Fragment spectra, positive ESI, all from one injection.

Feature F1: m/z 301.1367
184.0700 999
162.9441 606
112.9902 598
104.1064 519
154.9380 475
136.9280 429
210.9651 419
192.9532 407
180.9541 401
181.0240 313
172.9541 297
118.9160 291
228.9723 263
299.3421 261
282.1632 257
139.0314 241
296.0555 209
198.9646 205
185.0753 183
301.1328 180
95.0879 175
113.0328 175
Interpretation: Small ions: 113.0328 C4H5N2O2+, 104.1064 C5H14NO+. Commonly read as 104.1064 (choline), though other structures fit. RT 408 s.

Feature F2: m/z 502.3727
247.2039 999 C17H27O+
121.0637 726 C8H9O+
133.0840 530
291.2316 446
359.2070 413 C18H31O7+ (loss of C9H21N)
165.0898 393 C10H13O2+
177.1113 283
248.2047 273
292.2392 209
209.1164 204 C12H17O3+
147.0779 188
379.1576 173
415.1785 173
184.0731 165
119.0474 153 C8H7O+
433.1910 153
166.0914 144
134.0891 143
363.2857 143
105.0686 141 C8H9+
360.2077 141
423.9345 141
Interpretation: Tentative composition C27H52NO7+. Confidence 0.89. RT 414 s.
Ranked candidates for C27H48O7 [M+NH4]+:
CCCCCCCCCc1ccc(OCCOCCOCCOCCOCCOCCO)cc1 0.39
CCCCCCCCCc1ccccc1OCCOCCOCCOCCOCCOCCO 0.22
not listed 0.39

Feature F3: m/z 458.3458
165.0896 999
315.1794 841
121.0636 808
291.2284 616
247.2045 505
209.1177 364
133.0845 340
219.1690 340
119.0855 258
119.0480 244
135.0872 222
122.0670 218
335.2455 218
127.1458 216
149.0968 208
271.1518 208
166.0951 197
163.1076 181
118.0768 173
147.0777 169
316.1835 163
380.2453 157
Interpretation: Tentative composition C25H48NO6+. RT 416 s.

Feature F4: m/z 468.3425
294.3150 999 C20H40N+ (loss of C3H11O6P)
295.3164 377
312.3263 372 C20H42NO+ (loss of C3H9O5P)
155.0125 274
98.9835 265 H4O4P+
169.0222 231
313.3252 228
465.3089 198
466.3080 158
466.3319 150
339.2859 140 C21H39O3+ (loss of C2H12NO3P)
314.3327 102
426.3091 101
173.0207 92 C3H10O6P+
142.0260 85 C2H9NO4P+
425.2969 80 C21H46O6P+ (loss of C2H5N)
112.9986 78 CH6O4P+
197.9399 71
358.1599 71
222.0840 69
124.0161 67 C2H7NO3P+
167.1803 67
Interpretation: Tentative composition C23H51NO6P+. Confidence 0.90. RT 417 s.

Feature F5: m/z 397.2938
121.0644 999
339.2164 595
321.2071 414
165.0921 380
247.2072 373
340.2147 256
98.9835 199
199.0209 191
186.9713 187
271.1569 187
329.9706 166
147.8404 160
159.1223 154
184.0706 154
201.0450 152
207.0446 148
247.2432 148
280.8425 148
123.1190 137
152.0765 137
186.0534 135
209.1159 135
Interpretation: Tentative composition C23H41O5+. Some main peaks are unassigned, so the spectrum may be mixed. RT 417 s.

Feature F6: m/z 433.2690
169.0256 999 C4H10O5P+
112.9989 746 CH6O4P+
321.2093 213
151.0137 156 C4H8O4P+
357.2425 149
135.0816 148
140.0708 129
430.3180 126
124.9998 121 C2H6O4P+
170.9929 118
98.1073 115
265.2520 114 C18H33O+ (loss of C4H9O5P)
336.2005 111
163.0222 110
339.2190 110
170.0268 108
240.0762 108
217.1967 105
196.0260 104
142.9747 102
306.9909 101
323.1028 101
Interpretation: Tentative composition C22H42O6P+. A better scan would help confirm this. Confidence 0.77. RT 420 s.
Ranked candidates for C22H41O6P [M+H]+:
CCCCCCCCC=CCCCCCCCC(=O)OCC1COP(=O)(OC)O1 0.15
not listed 0.85

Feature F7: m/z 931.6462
466.3274 999
294.3139 237 C20H40N+
467.3303 235
448.3149 194
312.3243 129 C20H42NO+
155.0086 70
295.3164 63
468.3307 42
449.3160 40
392.2880 39
466.3871 35
423.2857 30
313.3286 27
184.0724 25
Interpretation: Tentative composition C46H97N2O12P2+. Confidence 0.80. RT 422 s.

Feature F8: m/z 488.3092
445.2663 999 C21H43NaO6P+ (loss of C2H5N)
176.9910 861 C3H7NaO5P+
427.2613 257
446.2712 188
120.9639 155
365.2955 150
154.9400 140
210.9730 139
294.3082 123
145.9973 121 C2H6NNaO3P+
387.1944 119
195.0050 111
382.9866 103
461.2297 102
121.0646 99 C8H9O+
447.2626 99
337.2902 97
146.9992 94
168.9610 94
244.1728 86
323.2245 86
335.1180 86
Interpretation: Probably LPE O-18:1, C23H48NO6P, as [M+Na]+. Confidence 0.76. RT 423 s.

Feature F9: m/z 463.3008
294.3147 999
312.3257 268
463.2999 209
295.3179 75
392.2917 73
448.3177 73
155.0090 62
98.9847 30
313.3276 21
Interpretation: Tentative composition C25H44NaO6+. Another ion of the same compound would help confirm this. RT 424 s.

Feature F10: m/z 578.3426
393.3337 999 C25H45O3+ (loss of C3H8NO6P)
394.3364 611
319.2946 359
155.0091 337 C3H8O5P+
173.0184 263
393.0850 244
98.9825 242 H4O4P+
135.1156 184 C10H15+
406.3283 175 C25H44NO3+ (loss of C3H9O6P)
184.0728 170
407.3299 160
107.0870 159
137.1350 151
301.1400 148
147.1138 135
219.2095 129 C16H27+
301.2841 124
95.0851 123 C7H11+
105.0693 122 C8H9+
260.0468 118
157.0976 117
439.3436 110
Interpretation: A weak lead: LPS 22:2, C28H52NO9P, [M+H]+. Confidence 0.64. RT 431 s.

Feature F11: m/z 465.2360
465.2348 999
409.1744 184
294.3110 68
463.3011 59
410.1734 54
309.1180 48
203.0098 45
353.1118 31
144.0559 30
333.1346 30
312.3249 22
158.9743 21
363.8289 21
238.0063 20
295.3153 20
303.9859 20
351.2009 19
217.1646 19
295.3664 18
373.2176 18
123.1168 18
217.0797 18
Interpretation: Tentative composition C25H34N2NaO5+. Another ion of the same compound would help confirm this. RT 434 s.

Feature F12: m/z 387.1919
175.0140 999
331.1286 759 C17H19N2O5+ (loss of C4H8)
119.0834 292
275.0682 282
231.0737 214 C12H11N2O3+ (loss of C9H16O2)
90.0651 143
332.1461 135 C18H22NO5+ (loss of C3H5N)
116.0722 117
307.9775 117
329.2093 110
326.0395 107
116.9669 102
129.0694 102 C10H9+
136.9874 102
154.9944 100
45.0079 95
179.1030 95 C6H15N2O4+
249.0831 95
107.0833 93
109.0959 92
137.1317 92 C10H17+
176.0146 92
Interpretation: Tentative composition C21H27N2O5+. Confidence 0.59. RT 436 s.

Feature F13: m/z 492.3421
320.3284 999 C22H42N+ (loss of C3H9O6P)
321.3322 288
338.3388 200 C22H44NO+ (loss of C3H7O5P)
355.2205 139 C16H36O6P+ (loss of C9H15N)
184.0735 131
475.3261 113
337.2163 110
331.1369 99
295.2057 98
101.9742 95
321.2072 94
145.1004 86 C11H13+
150.9478 86
418.3025 86 C22H45NO4P+ (loss of C3H6O2)
275.0696 82
137.0577 81 C8H9O2+
245.0028 80
155.0097 79 C3H8O5P+
420.9600 78
332.1315 77
298.9985 76
345.0517 75
Interpretation: Tentative composition C25H51NO6P+. Confidence 0.66. RT 436 s.

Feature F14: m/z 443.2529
331.1295 999 C17H19N2O5+ (loss of C8H16)
175.0139 646
387.1902 215 C21H27N2O5+ (loss of C4H8)
332.1320 179
275.0649 114 C13H11N2O5+ (loss of C12H24)
231.0777 100 C17H11O+
227.0449 82 C12H7N2O3+
176.0166 82
232.0784 55
249.0818 54
198.9985 44
388.1913 44
332.1842 39
102.0626 37
202.9152 37
139.0143 36
231.1141 35
140.0713 34
243.0765 34
119.0877 33
339.2232 33
387.2313 33
Interpretation: Tentative composition C25H35N2O5+. A better scan would help confirm this. Confidence 0.88. RT 437 s.

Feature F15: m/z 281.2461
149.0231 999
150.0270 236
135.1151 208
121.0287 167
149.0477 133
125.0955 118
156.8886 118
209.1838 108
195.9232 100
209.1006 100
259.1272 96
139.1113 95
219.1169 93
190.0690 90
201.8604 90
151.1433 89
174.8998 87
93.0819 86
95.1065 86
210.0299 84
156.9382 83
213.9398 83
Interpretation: Tentative composition C18H33O2+. Some main peaks are unassigned, so the spectrum may be mixed. RT 438 s.

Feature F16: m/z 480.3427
308.3287 999 C21H42N+ (loss of C3H9O6P)
477.3173 355
309.3333 341
326.3389 279 C21H44NO+ (loss of C3H7O5P)
119.0868 232
407.3207 168
462.3339 168 C24H49NO5P+ (loss of H2O)
478.3232 163
480.3397 158 C24H51NO6P+ (precursor)
310.3076 148 C20H40NO+ (loss of C4H11O5P)
339.2847 143 C21H39O3+ (loss of C3H12NO3P)
341.3001 136
406.3028 124 C21H45NO4P+ (loss of C3H6O2)
339.3597 122 C23H47O+ (loss of CH4NO5P)
327.3450 114
373.9958 110
321.2357 105
340.2900 105
361.0550 102
369.1965 98
163.1417 94
260.9640 90
Interpretation: Tentative composition C24H51NO6P+. A better scan would help confirm this. Confidence 0.86. RT 441 s.

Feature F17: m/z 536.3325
395.3141 999 C24H43O4+ (loss of C2H8NO4P)
396.3166 473
184.0734 288
135.1129 269
393.3430 203
504.3429 171
111.1158 157 C8H15+
336.3214 157 C22H42NO+
478.3283 145 C24H49NO6P+ (loss of C2H2O2)
191.1476 134
339.0924 115
173.0781 109
233.2343 105
123.1124 103
519.2037 95
425.2082 93
336.3746 92
294.2844 91
216.0676 89
115.0764 88
277.2797 88
308.0927 88
Interpretation: Tentative composition C26H51NO8P+. Confidence 0.87. RT 444 s.

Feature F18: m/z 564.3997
184.0731 999
564.3995 288 C29H59NO7P+ (precursor)
104.1048 180
504.3466 146
133.0632 138 C9H9O+
185.0744 119
478.3161 108
184.1120 69 C13H14N+
135.1140 67
68.9141 66
265.1518 66
546.3928 63 C29H57NO6P+ (loss of H2O)
561.3937 62
271.0918 59 C9H20O7P+
280.9192 58
488.7686 58
419.0657 58
155.1430 57 C10H19O+
462.3337 57 C24H49NO5P+ (loss of C5H10O2)
252.0502 54
125.0008 53
479.3312 53
Interpretation: A weak lead: LPC 21:1 or its isomer PC O-21:1, C29H58NO7P, [M+H]+. Confidence 0.66. RT 449 s.

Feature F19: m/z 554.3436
369.3350 999 C23H45O3+ (loss of C3H8NO6P)
370.3390 282
155.0098 177 C3H8O5P+
382.3290 139 C23H44NO3+ (loss of C3H9O6P)
173.0199 80 C3H10O6P+
260.0510 66 C6H15NO8P+
383.3312 58
371.3387 56
98.9825 53 H4O4P+
449.3012 43 C23H46O6P+ (loss of C3H7NO3)
109.1009 42 C8H13+
336.3236 38
156.0122 33
106.0553 31
295.2972 31
277.2896 23
339.2182 22
363.2906 22
184.0708 21
Interpretation: Probably LPS 20:0, C26H52NO9P, as [M+H]+. Confidence 0.75. RT 450 s.

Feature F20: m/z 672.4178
489.3539 999
184.0726 427
613.3400 353 C30H55NaO9P+ (loss of C3H9N)
614.3525 232
146.9835 172 C4H4O4P+
467.3734 159
376.3172 146
313.2661 142
357.1000 130
490.3546 127
328.1462 108
155.1083 101
297.0906 95
491.3614 94
221.0751 93
125.0632 91
339.2168 89
411.1443 87
127.1144 86
263.2488 86
373.2829 86
448.6610 83
Interpretation: Probably PC 25:1;O, C33H64NO9P, as [M+Na]+. Confidence 0.81. RT 451 s.

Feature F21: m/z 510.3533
369.3332 999 C23H45O3+ (loss of C2H8NO4P)
370.3390 258
338.3381 195 C22H44NO+ (loss of C3H9O6P)
184.0683 135
339.3390 110
478.3337 96
109.0295 93
339.2182 93
109.1024 85
285.0119 85
311.3074 85
191.0294 80 C3H12O7P+
235.1172 79
293.2827 79 C20H37O+
117.9558 77
197.0712 77
240.9162 77
367.3673 77
311.1987 75 C14H32O5P+ (loss of C11H21NO2)
378.2168 75
240.1393 74
316.1450 74
Interpretation: Tentative composition C25H53NO7P+. Class: Glycerophospholipids. Confidence 0.86. RT 460 s.

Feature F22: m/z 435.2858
169.0250 999 C4H10O5P+
112.9994 407 CH6O4P+
339.2190 253
340.2207 232
140.0674 169
157.0167 109
170.0306 109
112.0494 98
150.0261 94
323.1781 90
243.9430 88
128.0619 87
117.0508 85
118.9206 85
269.0762 82
393.1873 82
138.9815 80
321.2140 80
97.9676 79
203.9557 79
266.2902 79
174.9929 78
Interpretation: Tentative composition C22H44O6P+. A better scan would help confirm this. Confidence 0.64. RT 462 s.

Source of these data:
Sample origin: Homo sapiens
Acquired on: maXis
Study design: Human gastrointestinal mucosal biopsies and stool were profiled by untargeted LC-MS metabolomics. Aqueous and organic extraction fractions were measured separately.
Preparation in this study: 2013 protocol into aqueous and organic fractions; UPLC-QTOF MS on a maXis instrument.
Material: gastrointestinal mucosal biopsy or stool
Method: organic extract, maXis
Project: Human dataset
Tags: Human, Gastrointestinal tract
MassIVE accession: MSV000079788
